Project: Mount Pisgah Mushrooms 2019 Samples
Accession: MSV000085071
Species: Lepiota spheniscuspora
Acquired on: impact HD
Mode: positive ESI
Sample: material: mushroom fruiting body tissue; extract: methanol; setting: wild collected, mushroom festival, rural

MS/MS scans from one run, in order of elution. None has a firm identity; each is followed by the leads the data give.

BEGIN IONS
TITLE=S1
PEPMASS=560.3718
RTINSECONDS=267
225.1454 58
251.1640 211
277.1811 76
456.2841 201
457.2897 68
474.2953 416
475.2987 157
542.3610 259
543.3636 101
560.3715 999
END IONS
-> Best ion formula, uncertain: C31H50N3O6+.
Peaks: m/z 560.3715 C31H50N3O6+ (precursor); m/z 542.3610 C31H48N3O5+; m/z 474.2953 C26H40N3O5+; m/z 456.2841 C26H38N3O4+; m/z 277.1811 C17H25O3+; m/z 251.1640 C15H23O3+; m/z 225.1454 C8H21N2O5+

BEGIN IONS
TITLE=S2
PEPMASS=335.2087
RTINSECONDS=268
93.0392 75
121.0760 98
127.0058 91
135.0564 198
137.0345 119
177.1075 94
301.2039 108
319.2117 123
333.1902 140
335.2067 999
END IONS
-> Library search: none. Formula: undetermined. Small ions: 121.0760 C7H9N2+.

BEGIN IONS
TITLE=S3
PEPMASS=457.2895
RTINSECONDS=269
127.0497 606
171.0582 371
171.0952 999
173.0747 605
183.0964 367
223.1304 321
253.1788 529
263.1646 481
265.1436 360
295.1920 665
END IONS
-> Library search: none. Formula: undetermined. Small ions: 127.0497 C5H7N2O2+.

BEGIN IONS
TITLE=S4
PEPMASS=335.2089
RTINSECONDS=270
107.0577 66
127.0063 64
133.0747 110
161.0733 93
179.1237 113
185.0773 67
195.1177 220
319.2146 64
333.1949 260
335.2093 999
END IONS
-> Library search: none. Formula: undetermined.

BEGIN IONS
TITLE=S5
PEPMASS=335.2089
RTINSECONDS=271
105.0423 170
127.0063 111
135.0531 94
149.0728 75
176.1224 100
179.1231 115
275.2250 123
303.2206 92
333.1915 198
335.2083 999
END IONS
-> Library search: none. Formula: undetermined.

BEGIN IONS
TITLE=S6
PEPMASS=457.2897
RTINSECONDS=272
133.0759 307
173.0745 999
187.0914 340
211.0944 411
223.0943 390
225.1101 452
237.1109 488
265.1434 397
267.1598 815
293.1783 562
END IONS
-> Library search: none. Formula: undetermined. Small ions: 133.0759 C8H9N2+.

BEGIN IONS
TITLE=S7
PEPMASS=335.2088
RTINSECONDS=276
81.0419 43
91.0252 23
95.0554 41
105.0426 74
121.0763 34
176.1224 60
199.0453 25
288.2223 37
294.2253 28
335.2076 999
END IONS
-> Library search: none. Formula: undetermined. Small ions: 121.0763 C7H9N2+.

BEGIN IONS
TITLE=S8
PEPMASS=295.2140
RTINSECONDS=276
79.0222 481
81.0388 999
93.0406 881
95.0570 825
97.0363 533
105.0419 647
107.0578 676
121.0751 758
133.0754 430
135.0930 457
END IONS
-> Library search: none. Formula: undetermined. Small ions: 133.0754 C8H9N2+.

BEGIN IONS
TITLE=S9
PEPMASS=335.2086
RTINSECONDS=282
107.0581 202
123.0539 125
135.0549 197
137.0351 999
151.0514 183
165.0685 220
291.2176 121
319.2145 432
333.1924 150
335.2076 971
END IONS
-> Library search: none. Candidate ion formulas, none certain: C17H27N4O3+, score 0.10. Precursor loses CO2 to 291.2176.

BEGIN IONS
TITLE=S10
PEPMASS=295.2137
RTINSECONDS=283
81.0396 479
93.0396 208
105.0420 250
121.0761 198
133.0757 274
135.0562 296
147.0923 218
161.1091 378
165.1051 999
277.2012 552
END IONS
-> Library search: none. Formula: undetermined. Small ions: 133.0757 C8H9N2+, 121.0761 C7H9N2+.

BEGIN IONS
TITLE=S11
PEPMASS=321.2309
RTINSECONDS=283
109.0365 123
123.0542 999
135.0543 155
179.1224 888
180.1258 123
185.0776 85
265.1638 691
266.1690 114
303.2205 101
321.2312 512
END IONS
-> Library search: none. Formula: undetermined. Precursor loses H2O to 303.2205.

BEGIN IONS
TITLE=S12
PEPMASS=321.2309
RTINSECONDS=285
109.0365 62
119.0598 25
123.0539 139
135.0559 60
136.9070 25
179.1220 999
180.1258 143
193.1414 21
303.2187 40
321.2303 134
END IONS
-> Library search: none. Candidate ion formulas, none certain: C14H33N4O2S+, score 0.09.

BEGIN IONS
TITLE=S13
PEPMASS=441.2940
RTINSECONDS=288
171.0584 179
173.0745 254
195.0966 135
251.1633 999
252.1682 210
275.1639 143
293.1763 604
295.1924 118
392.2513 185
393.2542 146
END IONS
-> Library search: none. Formula: undetermined.

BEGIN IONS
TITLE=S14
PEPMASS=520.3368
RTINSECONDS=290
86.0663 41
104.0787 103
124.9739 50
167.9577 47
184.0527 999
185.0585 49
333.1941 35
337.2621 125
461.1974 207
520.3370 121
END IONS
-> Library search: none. Candidate ion formulas, none certain: C28H46N3O6+, score 0.09.

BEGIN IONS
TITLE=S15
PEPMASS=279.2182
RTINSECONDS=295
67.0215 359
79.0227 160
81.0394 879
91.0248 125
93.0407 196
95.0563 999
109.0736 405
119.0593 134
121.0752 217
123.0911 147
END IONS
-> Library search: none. Formula: undetermined. Small ions: 123.0911 C7H11N2+, 121.0752 C7H9N2+.

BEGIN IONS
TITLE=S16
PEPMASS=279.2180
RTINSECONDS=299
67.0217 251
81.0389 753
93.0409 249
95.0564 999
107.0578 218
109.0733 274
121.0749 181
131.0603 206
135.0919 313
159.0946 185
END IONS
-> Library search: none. Formula: undetermined. Small ions: 135.0919 C8H11N2+.

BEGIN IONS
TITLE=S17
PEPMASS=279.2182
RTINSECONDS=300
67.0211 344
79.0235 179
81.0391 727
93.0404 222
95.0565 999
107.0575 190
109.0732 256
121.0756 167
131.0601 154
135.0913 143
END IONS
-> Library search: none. Formula: undetermined. Small ions: 135.0913 C8H11N2+, 121.0756 C7H9N2+.

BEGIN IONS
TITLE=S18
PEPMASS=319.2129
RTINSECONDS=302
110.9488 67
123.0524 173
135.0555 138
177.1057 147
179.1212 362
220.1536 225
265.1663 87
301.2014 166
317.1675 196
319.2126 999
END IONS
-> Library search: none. Formula: undetermined. Precursor loses H2O to 301.2014.

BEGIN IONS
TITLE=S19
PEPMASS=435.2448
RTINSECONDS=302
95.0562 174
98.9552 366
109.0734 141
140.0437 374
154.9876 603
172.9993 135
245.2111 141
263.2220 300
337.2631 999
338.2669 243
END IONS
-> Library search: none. Formula: undetermined.

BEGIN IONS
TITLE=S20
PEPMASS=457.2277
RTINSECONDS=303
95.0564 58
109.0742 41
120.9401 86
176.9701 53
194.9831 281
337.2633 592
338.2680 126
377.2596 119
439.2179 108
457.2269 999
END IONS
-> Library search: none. Formula: undetermined. Precursor loses H2O to 439.2179, HPO3 to 377.2596.

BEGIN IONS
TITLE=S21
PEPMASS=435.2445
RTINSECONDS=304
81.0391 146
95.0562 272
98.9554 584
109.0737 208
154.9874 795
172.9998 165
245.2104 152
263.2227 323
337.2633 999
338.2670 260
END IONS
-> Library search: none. Formula: undetermined.

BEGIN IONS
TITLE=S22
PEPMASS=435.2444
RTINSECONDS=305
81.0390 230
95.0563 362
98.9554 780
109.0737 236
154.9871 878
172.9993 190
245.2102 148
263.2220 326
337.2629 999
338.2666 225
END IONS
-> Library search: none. Formula: undetermined.

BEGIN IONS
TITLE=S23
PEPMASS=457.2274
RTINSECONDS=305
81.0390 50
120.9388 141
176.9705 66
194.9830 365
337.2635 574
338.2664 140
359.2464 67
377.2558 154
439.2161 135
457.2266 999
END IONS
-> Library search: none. Formula: undetermined. Precursor loses H2O to 439.2161.

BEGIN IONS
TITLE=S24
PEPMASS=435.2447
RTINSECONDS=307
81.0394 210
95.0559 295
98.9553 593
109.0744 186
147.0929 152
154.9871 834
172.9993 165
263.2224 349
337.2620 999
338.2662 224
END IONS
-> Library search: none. Formula: undetermined.

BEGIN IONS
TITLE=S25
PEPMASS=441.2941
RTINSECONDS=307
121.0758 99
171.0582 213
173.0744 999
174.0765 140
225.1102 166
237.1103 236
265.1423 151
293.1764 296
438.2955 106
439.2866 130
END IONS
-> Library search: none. Formula: undetermined. Small ions: 121.0758 C7H9N2+.

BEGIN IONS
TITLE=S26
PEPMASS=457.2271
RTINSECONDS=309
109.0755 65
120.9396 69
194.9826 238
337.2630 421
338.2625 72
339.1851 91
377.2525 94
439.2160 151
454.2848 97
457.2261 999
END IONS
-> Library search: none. Formula: undetermined. Precursor loses H2O to 439.2160. Small ions: 109.0755 C6H9N2+.

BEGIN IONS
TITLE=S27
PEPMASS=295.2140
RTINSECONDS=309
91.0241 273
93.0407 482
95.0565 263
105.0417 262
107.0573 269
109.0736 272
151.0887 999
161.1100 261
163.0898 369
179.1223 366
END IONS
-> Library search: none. Formula: undetermined.

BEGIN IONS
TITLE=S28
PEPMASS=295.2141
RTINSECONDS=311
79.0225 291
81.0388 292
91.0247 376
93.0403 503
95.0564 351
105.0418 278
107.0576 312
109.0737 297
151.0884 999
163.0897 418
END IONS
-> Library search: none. Formula: undetermined.

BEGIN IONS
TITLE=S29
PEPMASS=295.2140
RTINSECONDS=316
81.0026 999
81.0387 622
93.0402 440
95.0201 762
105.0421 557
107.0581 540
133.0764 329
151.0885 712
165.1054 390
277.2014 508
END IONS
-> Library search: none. Formula: undetermined. Small ions: 133.0764 C8H9N2+.

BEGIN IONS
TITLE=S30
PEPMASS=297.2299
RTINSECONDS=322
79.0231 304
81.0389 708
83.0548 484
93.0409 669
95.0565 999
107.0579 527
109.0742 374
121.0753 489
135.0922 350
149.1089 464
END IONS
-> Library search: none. Formula: undetermined. Small ions: 121.0753 C7H9N2+.
